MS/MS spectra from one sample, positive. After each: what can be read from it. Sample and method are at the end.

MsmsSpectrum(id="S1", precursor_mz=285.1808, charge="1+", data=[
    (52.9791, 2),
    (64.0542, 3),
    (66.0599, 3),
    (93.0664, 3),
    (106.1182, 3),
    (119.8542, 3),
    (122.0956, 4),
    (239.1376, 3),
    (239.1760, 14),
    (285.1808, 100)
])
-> Likely formula C14H24N2O4 ([M+H]+, ion C14H25N2O4+). Elutes at 164 s.
Assigned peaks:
  93.0664 C2H9N2O2+
  122.0956 C8H12N+
  239.1760 C13H23N2O2+ (loss of CH2O2)
  285.1808 C14H25N2O4+ precursor

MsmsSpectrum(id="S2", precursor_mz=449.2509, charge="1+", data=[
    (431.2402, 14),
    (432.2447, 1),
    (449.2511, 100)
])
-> Likely formula C23H38O7 ([M+Na]+, ion C23H38NaO7+). Elutes at 165 s.
Assigned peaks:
  431.2402 C23H36NaO6+ (loss of H2O)
  449.2511 C23H38NaO7+ precursor

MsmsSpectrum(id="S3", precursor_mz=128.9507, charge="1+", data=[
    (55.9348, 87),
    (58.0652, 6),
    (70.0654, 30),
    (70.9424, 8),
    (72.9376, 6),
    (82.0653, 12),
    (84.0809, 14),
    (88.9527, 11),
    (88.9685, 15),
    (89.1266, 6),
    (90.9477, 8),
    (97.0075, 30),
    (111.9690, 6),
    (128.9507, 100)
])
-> Reads as inorganic or metal-containing ion. Elutes at 167 s.

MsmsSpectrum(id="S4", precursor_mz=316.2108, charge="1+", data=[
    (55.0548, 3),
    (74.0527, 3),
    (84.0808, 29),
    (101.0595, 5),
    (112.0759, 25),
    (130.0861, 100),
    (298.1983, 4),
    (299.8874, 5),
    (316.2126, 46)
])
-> Likely formula C16H29NO5 ([M+H]+, ion C16H30NO5+). Elutes at 170 s.
Assigned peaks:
  84.0808 C5H10N+
  101.0595 C5H9O2+
  112.0759 C6H10NO+
  130.0861 C6H12NO2+
  316.2126 C16H30NO5+ precursor

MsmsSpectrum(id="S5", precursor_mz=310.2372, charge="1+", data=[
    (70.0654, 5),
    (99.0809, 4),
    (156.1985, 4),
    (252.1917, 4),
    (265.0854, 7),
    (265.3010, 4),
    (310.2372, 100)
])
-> Ion formula probably C18H32NO3+. A better scan would help confirm this. Elutes at 171 s.

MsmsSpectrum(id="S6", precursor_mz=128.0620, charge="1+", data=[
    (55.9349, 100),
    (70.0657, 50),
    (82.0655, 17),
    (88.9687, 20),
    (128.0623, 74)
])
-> Reads as inorganic or metal-containing ion. A better scan would help confirm this. Elutes at 177 s.

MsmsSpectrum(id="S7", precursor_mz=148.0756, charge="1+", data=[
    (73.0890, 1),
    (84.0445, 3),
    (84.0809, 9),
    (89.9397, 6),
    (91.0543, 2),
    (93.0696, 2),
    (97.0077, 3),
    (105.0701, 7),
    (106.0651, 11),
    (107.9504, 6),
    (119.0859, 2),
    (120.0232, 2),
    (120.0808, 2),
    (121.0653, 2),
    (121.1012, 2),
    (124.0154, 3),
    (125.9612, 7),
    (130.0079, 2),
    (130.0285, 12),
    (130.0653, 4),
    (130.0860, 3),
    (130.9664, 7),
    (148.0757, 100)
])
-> Ion formula C9H10NO+; adduct and structure open. Elutes at 179 s.

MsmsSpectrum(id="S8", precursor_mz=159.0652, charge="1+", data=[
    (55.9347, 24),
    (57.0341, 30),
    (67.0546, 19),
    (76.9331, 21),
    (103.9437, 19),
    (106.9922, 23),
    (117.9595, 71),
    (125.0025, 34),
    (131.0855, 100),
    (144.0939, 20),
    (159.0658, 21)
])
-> Ion formula probably C7H11O4+. A better scan would help confirm this. Elutes at 182 s.

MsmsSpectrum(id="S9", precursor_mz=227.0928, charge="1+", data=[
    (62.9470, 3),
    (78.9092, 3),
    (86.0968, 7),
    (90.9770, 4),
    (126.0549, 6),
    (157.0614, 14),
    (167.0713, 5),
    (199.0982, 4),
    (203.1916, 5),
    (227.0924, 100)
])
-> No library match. No formula scored well. Losses from the precursor: CO to 199.0982, C2H4O2 to 167.0713. By mass alone: 86.0968 C5H12N+. Elutes at 183 s.

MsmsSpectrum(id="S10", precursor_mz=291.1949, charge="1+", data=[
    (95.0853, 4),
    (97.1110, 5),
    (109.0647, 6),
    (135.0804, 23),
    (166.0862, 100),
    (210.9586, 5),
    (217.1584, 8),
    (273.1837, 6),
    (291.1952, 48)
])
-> Ion formula probably C18H27O3+. Much of the strong signal is not assigned to this ion. Elutes at 183 s.

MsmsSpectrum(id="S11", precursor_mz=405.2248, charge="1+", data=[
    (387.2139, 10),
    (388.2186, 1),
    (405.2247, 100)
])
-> Likely formula C21H34O6 ([M+Na]+, ion C21H34NaO6+). Elutes at 183 s.
Candidates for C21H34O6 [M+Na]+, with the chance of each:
  Sarcostin, CC(O)C1(O)CCC2(O)C3(O)CC=C4CC(O)CCC4(C)C3CC(O)C12C (0.16)
  CC(O)C1(O)CCC2(O)C3CC=C4CC(O)CCC4(C)C3C(O)C2(O)C1C (0.03)
  not listed (0.81)
Assigned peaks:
  387.2139 C21H32NaO5+ (loss of H2O)
  405.2247 C21H34NaO6+ precursor

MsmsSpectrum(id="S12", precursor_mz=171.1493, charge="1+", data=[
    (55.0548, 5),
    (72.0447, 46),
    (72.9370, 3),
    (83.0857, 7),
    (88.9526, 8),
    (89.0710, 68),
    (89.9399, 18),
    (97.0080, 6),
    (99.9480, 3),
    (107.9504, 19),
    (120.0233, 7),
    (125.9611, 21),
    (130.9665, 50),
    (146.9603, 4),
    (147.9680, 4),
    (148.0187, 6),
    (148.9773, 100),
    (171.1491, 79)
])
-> Ion formula probably C9H19N2O+. Much of the strong signal is not assigned to this ion. Elutes at 184 s.

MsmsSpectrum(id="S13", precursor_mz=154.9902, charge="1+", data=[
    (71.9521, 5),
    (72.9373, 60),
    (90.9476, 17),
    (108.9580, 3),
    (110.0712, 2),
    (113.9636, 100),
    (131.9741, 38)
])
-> Reads as inorganic or metal-containing ion. Elutes at 184 s.

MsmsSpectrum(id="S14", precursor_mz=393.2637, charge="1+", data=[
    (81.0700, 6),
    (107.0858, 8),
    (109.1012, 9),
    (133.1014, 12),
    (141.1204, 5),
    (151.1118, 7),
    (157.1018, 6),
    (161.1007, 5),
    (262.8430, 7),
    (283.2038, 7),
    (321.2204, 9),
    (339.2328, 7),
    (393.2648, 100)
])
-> Likely formula C23H36O5 ([M+H]+, ion C23H37O5+). Elutes at 184 s.
Candidates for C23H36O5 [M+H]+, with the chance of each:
  20,22-dihydrodigoxigenin, CC12CCC(O)CC1CCC1C2CC(O)C2(C)C(C3COC(=O)C3)CCC12O (0.29)
  not listed (0.71)
Assigned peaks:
  81.0700 C6H9+
  107.0858 C8H11+
  109.1012 C8H13+
  133.1014 C10H13+
  151.1118 C10H15O+
  157.1018 C12H13+
  321.2204 C23H29O+ (loss of H8O4)
  339.2328 C23H31O2+ (loss of 3 H2O)
  393.2648 C23H37O5+ precursor

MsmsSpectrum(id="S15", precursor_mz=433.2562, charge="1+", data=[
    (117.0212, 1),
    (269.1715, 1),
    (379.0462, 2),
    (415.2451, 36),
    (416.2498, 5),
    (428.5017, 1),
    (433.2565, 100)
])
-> Ion formula probably C23H38NaO6+. Elutes at 185 s.
Assigned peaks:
  415.2451 C23H36NaO5+ (loss of H2O)
  433.2565 C23H38NaO6+ precursor

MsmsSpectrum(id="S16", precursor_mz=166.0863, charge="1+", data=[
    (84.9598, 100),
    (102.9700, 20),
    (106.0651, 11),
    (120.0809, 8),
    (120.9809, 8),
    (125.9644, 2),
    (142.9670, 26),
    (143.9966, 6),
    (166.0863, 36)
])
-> Ion formula C9H12NO2+; adduct and structure open. Much of the strong signal is not assigned to this ion. Elutes at 186 s.

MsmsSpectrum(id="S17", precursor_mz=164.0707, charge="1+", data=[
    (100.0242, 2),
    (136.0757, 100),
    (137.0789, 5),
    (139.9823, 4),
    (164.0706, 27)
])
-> Ion formula C9H10NO2+; adduct and structure open. A better scan would help confirm this. Elutes at 188 s.
Candidates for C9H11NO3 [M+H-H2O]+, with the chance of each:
  Tyrosine, NC(Cc1ccc(O)cc1)C(=O)O (0.27)
  not listed (0.73)
Assigned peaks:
  136.0757 C8H10NO+ (loss of CO)
  164.0706 C9H10NO2+ precursor

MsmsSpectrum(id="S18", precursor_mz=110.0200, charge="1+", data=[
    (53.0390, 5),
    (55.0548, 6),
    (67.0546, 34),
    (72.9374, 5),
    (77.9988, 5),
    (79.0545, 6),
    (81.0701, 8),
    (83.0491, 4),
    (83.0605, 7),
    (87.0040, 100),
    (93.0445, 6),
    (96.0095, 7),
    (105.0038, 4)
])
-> Likely magnesium adduct ion: MgC2H4N3O+. A better scan would help confirm this. Elutes at 190 s.

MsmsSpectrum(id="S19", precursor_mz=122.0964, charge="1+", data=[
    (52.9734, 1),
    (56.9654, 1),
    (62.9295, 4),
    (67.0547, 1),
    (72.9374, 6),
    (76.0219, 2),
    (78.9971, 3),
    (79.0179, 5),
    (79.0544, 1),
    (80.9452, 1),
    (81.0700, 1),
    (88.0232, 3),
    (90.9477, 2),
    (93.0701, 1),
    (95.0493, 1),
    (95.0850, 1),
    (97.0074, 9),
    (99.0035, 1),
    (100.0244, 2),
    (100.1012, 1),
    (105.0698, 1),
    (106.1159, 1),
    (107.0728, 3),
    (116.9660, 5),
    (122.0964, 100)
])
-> Ion formula C8H12N+; adduct and structure open. A better scan would help confirm this. Elutes at 191 s.

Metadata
Source: Rattus
Acquired on: Q Exactive
Preparation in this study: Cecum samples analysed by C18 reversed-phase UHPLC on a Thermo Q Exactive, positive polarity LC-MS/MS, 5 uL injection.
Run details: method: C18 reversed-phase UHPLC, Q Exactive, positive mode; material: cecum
Project: SEED - Rat Cecum
MassIVE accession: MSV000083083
